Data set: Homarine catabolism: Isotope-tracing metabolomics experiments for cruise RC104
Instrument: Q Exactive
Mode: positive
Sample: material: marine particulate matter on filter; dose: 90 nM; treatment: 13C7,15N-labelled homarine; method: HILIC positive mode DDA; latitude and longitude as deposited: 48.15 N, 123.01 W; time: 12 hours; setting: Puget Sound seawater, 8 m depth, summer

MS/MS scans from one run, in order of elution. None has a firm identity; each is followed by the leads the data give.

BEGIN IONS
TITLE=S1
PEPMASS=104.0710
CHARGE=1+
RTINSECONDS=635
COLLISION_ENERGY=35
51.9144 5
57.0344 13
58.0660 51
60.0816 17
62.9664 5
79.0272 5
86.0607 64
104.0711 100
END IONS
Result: Tentatively 3-aminoisobutanoic acid, CC(CN)C(=O)O or a related isomer (C4H9NO2, [M+H]+). (p = 0.56).
Ranked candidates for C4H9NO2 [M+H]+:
  0.34 3-aminoisobutanoic acid, CC(CN)C(=O)O
  0.66 not listed
Peak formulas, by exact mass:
  57.0344 C3H5O+ (CH5NO lost)
  58.0660 C3H8N+ (CH2O2 lost)
  60.0816 C3H10N+ (CO2 lost)
  86.0607 C4H8NO+ (H2O lost)
  104.0711 C4H10NO2+ (precursor)

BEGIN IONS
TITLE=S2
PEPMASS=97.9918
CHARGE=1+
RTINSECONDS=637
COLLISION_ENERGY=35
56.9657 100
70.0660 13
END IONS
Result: Likely inorganic or metal-containing ion. (p = 0.80) The spectrum may be mixed.

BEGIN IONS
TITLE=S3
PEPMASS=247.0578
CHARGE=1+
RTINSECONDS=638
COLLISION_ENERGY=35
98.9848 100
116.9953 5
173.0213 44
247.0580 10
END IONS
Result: [M+H]+ of C6H15O8P, probably glycero-3-phospho-(1'-glycerol), O=P(O)(OCC(O)CO)OCC(O)CO. (p = 0.72).
Ranked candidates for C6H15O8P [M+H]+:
  0.72 glycero-3-phospho-(1'-glycerol), O=P(O)(OCC(O)CO)OCC(O)CO
  0.04 O=P(O)(OCC(O)CO)OC(CO)CO
  0.24 not listed
Peak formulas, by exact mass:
  98.9848 H4O4P+ (C6H12O4 lost)
  173.0213 C3H10O6P+ (C3H6O2 lost)
  247.0580 C6H16O8P+ (precursor)

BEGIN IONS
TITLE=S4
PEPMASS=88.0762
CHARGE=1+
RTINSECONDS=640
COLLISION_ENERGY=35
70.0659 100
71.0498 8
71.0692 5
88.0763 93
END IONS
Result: Losses from the precursor: H2O to 70.0659. By mass alone: 71.0498 C4H7O+. No formula scored well. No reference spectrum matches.

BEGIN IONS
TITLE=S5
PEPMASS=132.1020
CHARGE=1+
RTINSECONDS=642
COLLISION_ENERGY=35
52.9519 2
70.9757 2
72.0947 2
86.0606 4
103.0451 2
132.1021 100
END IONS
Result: C6H14NO2+; most likely C6H13NO2 as [M+H]+. No structure assigned.

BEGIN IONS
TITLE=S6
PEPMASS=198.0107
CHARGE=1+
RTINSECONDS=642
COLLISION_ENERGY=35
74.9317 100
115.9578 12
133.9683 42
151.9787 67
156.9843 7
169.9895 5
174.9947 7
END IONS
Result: Likely inorganic or metal-containing ion. (p = 0.80)

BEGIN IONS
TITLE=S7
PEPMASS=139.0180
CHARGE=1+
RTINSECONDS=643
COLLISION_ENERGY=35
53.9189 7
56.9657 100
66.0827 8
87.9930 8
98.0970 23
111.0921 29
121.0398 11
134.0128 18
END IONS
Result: Likely inorganic or metal-containing ion. (p = 0.80)

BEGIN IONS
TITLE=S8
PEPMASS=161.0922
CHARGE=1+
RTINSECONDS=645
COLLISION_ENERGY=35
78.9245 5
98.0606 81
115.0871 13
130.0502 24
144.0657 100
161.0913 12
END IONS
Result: Tentatively 5-amino-2-(methylamino)-5-oxopentanoic acid, CNC(CCC(N)=O)C(=O)O (C6H12N2O3, [M+H]+). (p = 0.68).
Ranked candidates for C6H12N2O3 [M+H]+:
  0.68 5-amino-2-(methylamino)-5-oxopentanoic acid, CNC(CCC(N)=O)C(=O)O
  0.32 not listed
Peak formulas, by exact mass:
  98.0606 C5H8NO+ (CH5NO2 lost)
  115.0871 C5H11N2O+ (CH2O2 lost)
  130.0502 C5H8NO3+ (CH5N lost)
  144.0657 C6H10NO3+ (NH3 lost)
  161.0913 C6H13N2O3+ (precursor)

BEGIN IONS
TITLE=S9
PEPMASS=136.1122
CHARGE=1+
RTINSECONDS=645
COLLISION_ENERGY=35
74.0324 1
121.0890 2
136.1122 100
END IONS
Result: Ion formula C9H14N+; adduct and structure open. This scan alone may not settle the call. (p = 0.98).
Peak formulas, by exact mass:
  121.0890 C8H11N+•
  136.1122 C9H14N+ (precursor)

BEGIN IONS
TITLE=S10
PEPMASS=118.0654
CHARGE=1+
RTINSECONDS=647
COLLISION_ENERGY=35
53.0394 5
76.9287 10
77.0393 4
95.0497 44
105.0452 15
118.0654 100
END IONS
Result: Tentative composition C8H8N+.

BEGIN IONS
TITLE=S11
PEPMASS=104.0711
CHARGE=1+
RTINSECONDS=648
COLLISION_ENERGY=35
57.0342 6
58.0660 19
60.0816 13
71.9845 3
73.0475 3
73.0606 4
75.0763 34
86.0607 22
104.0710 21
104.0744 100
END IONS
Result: Losses from the precursor: H2O to 86.0607, CO2 to 60.0816, CH2O2 to 58.0660. By mass alone: 86.0607 C4H8NO+. No formula scored well. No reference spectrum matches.

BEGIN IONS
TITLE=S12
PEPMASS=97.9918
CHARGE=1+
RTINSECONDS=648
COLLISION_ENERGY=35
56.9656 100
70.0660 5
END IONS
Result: Likely inorganic or metal-containing ion. (p = 0.80)

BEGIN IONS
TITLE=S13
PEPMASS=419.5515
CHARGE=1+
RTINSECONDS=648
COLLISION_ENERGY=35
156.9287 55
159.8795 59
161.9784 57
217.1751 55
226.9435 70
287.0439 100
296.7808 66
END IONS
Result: Likely inorganic or metal-containing ion. (p = 0.65)

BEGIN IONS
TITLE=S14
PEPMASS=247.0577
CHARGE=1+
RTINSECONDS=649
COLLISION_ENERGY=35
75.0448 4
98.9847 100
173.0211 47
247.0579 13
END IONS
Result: [M+H]+ of C6H15O8P, probably glycero-3-phospho-(1'-glycerol), O=P(O)(OCC(O)CO)OCC(O)CO. (p = 0.72).
Ranked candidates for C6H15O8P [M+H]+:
  0.72 glycero-3-phospho-(1'-glycerol), O=P(O)(OCC(O)CO)OCC(O)CO
  0.04 O=P(O)(OCC(O)CO)OC(CO)CO
  0.24 not listed
Peak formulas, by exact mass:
  75.0448 C3H7O2+ (C3H9O6P lost)
  98.9847 H4O4P+ (C6H12O4 lost)
  173.0211 C3H10O6P+ (C3H6O2 lost)
  247.0579 C6H16O8P+ (precursor)

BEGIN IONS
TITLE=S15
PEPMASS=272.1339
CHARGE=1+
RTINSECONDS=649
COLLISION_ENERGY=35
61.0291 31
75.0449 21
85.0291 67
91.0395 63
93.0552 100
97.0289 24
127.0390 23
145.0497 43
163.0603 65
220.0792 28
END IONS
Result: Tentatively 2-(alpha-galactosyl)glycerol, OCC(CO)OC1OC(CO)C(O)C(O)C1O or a related isomer (C9H18O8, [M+NH4]+). Likely class: Glycerolipids. (p = 0.61).
Ranked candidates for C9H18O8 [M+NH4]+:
  0.61 2-(alpha-galactosyl)glycerol, OCC(CO)OC1OC(CO)C(O)C(O)C1O
  0.19 OCC(O)COC1OC(CO)C(O)C(O)C1O
  0.20 not listed
Peak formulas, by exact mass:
  61.0291 C2H5O2+
  75.0449 C3H7O2+ (C6H15NO6 lost)
  85.0291 C4H5O2+ (C5H17NO6 lost)
  91.0395 C3H7O3+ (C6H15NO5 lost)
  93.0552 C3H9O3+ (C6H13NO5 lost)
  97.0289 C5H5O2+ (C4H17NO6 lost)
  127.0390 C6H7O3+ (C3H15NO5 lost)
  145.0497 C6H9O4+ (C3H13NO4 lost)
  163.0603 C6H11O5+ (C3H11NO3 lost)

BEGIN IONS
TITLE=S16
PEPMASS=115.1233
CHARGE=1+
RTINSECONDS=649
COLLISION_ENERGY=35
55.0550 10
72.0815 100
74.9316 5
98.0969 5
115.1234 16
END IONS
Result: C6H15N2+; most likely C6H14N2 as [M+H]+. No structure assigned. (p = 0.74).
Ranked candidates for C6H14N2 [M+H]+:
  0.05 2,4,5-trimethylimidazolidine, CC1NC(C)C(C)N1
  0.04 2-methyl-1,3-diazepane, CC1NCCCCN1
  0.04 N'-ethenylbutane-1,4-diamine, C=CNCCCCN
  0.03 2-(aziridin-1-yl)-2-methylpropan-1-amine, CC(C)(CN)N1CC1
  0.84 not listed
Peak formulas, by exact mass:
  55.0550 C4H7+ (C2H8N2 lost)
  72.0815 C4H10N+ (C2H5N lost)
  98.0969 C6H12N+ (NH3 lost)
  115.1234 C6H15N2+ (precursor)

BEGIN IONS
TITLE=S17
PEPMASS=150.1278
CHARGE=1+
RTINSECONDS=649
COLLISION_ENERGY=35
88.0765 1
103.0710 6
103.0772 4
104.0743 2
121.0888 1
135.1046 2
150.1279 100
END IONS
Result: Tentative composition C10H16N+.

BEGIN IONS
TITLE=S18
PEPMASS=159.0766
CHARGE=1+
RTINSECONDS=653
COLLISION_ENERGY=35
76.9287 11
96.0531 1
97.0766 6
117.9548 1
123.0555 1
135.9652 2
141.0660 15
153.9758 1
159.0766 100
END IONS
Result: Tentative composition C6H11N2O3+. (p = 0.51).
Ranked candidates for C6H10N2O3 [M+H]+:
  0.18 5-hydroxyectoine, CC1=NC(C(=O)O)C(O)CN1
  0.12 3-hydroxy-5-imino-1-methylpyrrolidine-2-carboxylic acid, CN1C(=N)CC(O)C1C(=O)O
  0.70 not listed
Peak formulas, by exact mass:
  97.0766 C5H9N2+ (CH2O3 lost)
  123.0555 C6H7N2O+ (2 H2O lost)
  141.0660 C6H9N2O2+ (H2O lost)
  159.0766 C6H11N2O3+ (precursor)

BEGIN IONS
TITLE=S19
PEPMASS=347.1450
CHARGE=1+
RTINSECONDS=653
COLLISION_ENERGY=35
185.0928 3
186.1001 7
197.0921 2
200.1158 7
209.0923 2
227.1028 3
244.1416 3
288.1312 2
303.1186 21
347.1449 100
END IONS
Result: [M+H]+ of C14H22N2O8, probably Porphyra-334, COC1=C(NC(C(=O)O)C(C)O)CC(O)(CO)CC1=NCC(=O)O. Likely class: Carboxylic acids and derivatives. (p = 0.79).
Ranked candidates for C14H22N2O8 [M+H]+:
  0.79 Porphyra-334, COC1=C(NC(C(=O)O)C(C)O)CC(O)(CO)CC1=NCC(=O)O
  0.21 not listed
Peak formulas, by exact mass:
  185.0928 C8H13N2O3+ (C6H10O5 lost)
  197.0921 C9H13N2O3+ (C5H10O5 lost)
  209.0923 C10H13N2O3+ (C4H10O5 lost)
  227.1028 C10H15N2O4+ (C4H8O4 lost)
  347.1449 C14H23N2O8+ (precursor)

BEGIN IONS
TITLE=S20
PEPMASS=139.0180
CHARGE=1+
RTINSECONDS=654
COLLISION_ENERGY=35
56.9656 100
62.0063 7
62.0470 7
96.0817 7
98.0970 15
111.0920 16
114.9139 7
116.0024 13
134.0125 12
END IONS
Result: Reads as calcium adduct ion (CaC4H7N2O+). (p = 0.59)

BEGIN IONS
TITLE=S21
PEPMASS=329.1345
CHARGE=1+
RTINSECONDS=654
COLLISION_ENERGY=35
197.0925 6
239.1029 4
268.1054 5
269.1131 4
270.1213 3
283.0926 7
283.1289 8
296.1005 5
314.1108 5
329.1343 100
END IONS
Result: Tentatively CC=C(NC1=C(OC)C(=NCC(=O)O)CC(O)(CO)C1)C(=O)O (C14H20N2O7, [M+H]+). (p = 0.57).
Ranked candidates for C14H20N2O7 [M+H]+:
  0.57 CC=C(NC1=C(OC)C(=NCC(=O)O)CC(O)(CO)C1)C(=O)O
  0.09 COC1=C(NCC(=O)O)CC(=CO)C=C1NC(C(=O)O)C(C)O
  0.34 not listed
Peak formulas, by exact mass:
  197.0925 C9H13N2O3+ (C5H8O4 lost)
  239.1029 C11H15N2O4+ (C3H6O3 lost)
  268.1054 C12H16N2O5+•
  270.1213 C12H18N2O5+•
  283.0926 C12H15N2O6+ (C2H6O lost)
  283.1289 C13H19N2O5+ (CH2O2 lost)
  296.1005 C13H16N2O6+•
  329.1343 C14H21N2O7+ (precursor)

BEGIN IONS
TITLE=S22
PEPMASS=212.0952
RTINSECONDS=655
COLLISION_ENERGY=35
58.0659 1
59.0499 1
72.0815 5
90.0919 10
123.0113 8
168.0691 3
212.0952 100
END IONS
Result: Ion formula C7H18NO4S+; adduct and structure open. (p = 1.00).
Ranked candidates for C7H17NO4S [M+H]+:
  0.30 C[N+](C)(CCO)CCCS(=O)(=O)[O-]
  0.70 not listed
Peak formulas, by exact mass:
  58.0659 C3H8N+ (C4H10O4S lost)
  59.0499 C3H7O+ (C4H11NO3S lost)
  72.0815 C4H10N+ (C3H8O4S lost)
  90.0919 C4H12NO+ (C3H6O3S lost)
  123.0113 C3H7O3S+ (C4H11NO lost)
  168.0691 C5H14NO3S+ (C2H4O lost)
  212.0952 C7H18NO4S+ (precursor)

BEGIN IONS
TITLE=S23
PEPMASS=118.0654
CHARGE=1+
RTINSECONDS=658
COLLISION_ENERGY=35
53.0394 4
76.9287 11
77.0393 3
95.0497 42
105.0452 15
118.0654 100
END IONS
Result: Tentative composition C8H8N+.

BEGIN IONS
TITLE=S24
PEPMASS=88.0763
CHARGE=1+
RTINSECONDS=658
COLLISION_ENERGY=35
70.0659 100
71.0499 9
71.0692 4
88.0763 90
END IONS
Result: C4H10NO+; most likely C4H9NO as [M+H]+. No structure assigned. (p = 0.85).
Ranked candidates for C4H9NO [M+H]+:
  0.06 3-aminobut-3-en-2-ol, C=C(N)C(C)O
  0.04 1-aminobut-3-en-1-ol, C=CCC(N)O
  0.04 2-methylazetidin-2-ol, CC1(O)CCN1
  0.86 not listed
Peak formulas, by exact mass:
  70.0659 C4H8N+ (H2O lost)
  71.0499 C4H7O+ (NH3 lost)
  88.0763 C4H10NO+ (precursor)

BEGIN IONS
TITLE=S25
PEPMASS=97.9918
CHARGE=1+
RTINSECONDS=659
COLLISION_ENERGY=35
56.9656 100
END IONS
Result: Likely inorganic or metal-containing ion. (p = 0.80)

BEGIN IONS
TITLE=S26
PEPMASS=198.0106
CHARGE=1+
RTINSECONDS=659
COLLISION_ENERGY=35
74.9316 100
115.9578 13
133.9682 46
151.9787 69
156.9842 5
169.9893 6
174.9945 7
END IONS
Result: Likely inorganic or metal-containing ion. (p = 0.80)

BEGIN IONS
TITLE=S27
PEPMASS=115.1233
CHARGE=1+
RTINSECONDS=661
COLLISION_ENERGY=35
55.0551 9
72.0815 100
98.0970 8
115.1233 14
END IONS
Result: C6H15N2+; most likely C6H14N2 as [M+H]+. No structure assigned. (p = 0.74).
Ranked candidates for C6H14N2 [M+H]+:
  0.05 2,4,5-trimethylimidazolidine, CC1NC(C)C(C)N1
  0.04 2-methyl-1,3-diazepane, CC1NCCCCN1
  0.04 N'-ethenylbutane-1,4-diamine, C=CNCCCCN
  0.03 2-(aziridin-1-yl)-2-methylpropan-1-amine, CC(C)(CN)N1CC1
  0.84 not listed
Peak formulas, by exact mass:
  55.0551 C4H7+ (C2H8N2 lost)
  72.0815 C4H10N+ (C2H5N lost)
  98.0970 C6H12N+ (NH3 lost)
  115.1233 C6H15N2+ (precursor)

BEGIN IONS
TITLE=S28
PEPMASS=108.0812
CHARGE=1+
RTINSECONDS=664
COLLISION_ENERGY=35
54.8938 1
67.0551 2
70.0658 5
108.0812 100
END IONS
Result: Tentative composition C7H10N+. This scan alone may not settle the call. (p = 0.69).
Peak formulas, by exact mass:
  67.0551 C5H7+ (C2H3N lost)
  70.0658 C4H8N+ (C3H2 lost)
  108.0812 C7H10N+ (precursor)

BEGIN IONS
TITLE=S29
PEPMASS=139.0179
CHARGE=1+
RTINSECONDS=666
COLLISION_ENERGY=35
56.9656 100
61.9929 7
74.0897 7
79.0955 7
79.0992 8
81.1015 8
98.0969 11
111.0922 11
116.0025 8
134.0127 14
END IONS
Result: Reads as calcium adduct ion (CaC4H7N2O+). (p = 0.59)

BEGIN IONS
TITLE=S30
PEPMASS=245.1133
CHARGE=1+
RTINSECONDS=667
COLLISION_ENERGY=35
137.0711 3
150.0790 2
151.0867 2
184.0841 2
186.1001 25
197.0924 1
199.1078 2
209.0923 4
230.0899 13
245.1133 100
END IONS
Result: [M+H]+ of C10H16N2O5, probably Palythine, COC1=C(NCC(=O)O)CC(O)(CO)CC1=N. Likely class: Carboxylic acids and derivatives. (p = 0.79).
Ranked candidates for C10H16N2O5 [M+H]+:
  0.79 Palythine, COC1=C(NCC(=O)O)CC(O)(CO)CC1=N
  0.21 not listed
Peak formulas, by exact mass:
  137.0711 C7H9N2O+ (C3H8O4 lost)
  151.0867 C8H11N2O+ (C2H6O4 lost)
  197.0924 C9H13N2O3+ (CH4O2 lost)
  199.1078 C9H15N2O3+ (CH2O2 lost)
  209.0923 C10H13N2O3+ (2 H2O lost)
  230.0899 C9H14N2O5+•
  245.1133 C10H17N2O5+ (precursor)

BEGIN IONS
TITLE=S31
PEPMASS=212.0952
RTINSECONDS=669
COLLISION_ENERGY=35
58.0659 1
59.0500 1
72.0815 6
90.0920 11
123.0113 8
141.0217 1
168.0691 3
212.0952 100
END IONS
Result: Ion formula C7H18NO4S+; adduct and structure open. Likely class: Organic sulfonic acids and derivatives. (p = 1.00).
Ranked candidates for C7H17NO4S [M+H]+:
  0.30 C[N+](C)(CCO)CCCS(=O)(=O)[O-]
  0.70 not listed
Peak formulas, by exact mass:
  58.0659 C3H8N+ (C4H10O4S lost)
  59.0500 C3H7O+ (C4H11NO3S lost)
  72.0815 C4H10N+ (C3H8O4S lost)
  90.0920 C4H12NO+ (C3H6O3S lost)
  123.0113 C3H7O3S+ (C4H11NO lost)
  141.0217 C3H9O4S+ (C4H9N lost)
  168.0691 C5H14NO3S+ (C2H4O lost)
  212.0952 C7H18NO4S+ (precursor)

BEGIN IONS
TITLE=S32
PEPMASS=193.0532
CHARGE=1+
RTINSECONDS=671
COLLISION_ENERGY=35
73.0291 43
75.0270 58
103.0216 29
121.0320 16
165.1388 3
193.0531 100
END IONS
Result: C7H13O4S+; most likely C7H13O4S as [M]+. No structure assigned. Likely class: Carboxylic acids and derivatives. (p = 0.87).
Ranked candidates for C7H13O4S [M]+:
  0.20 C[S+](C)CC(=O)OCCC(=O)O (in silico)
  0.80 not listed
Peak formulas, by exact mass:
  73.0291 C3H5O2+ (C4H8O2S lost)
  75.0270 C3H7S+ (C4H6O4 lost)
  103.0216 C4H7OS+ (C3H6O3 lost)
  121.0320 C4H9O2S+ (C3H4O2 lost)
  193.0531 C7H13O4S+ (precursor)

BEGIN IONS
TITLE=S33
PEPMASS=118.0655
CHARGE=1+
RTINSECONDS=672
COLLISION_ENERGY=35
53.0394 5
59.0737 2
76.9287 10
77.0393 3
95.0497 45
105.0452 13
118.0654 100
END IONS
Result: Tentative composition C8H8N+.

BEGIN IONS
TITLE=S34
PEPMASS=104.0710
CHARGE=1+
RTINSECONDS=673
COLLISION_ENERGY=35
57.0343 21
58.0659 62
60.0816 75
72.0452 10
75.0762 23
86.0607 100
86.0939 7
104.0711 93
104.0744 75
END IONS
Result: [M+H]+ of C4H9NO2, probably 3-aminoisobutanoic acid, CC(CN)C(=O)O. Likely class: Carboxylic acids and derivatives. (p = 0.72).
Ranked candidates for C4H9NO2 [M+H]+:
  0.72 3-aminoisobutanoic acid, CC(CN)C(=O)O
  0.28 not listed
Peak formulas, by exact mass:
  57.0343 C3H5O+ (CH5NO lost)
  58.0659 C3H8N+ (CH2O2 lost)
  60.0816 C3H10N+ (CO2 lost)
  72.0452 C3H6NO+ (CH4O lost)
  86.0607 C4H8NO+ (H2O lost)
  104.0711 C4H10NO2+ (precursor)
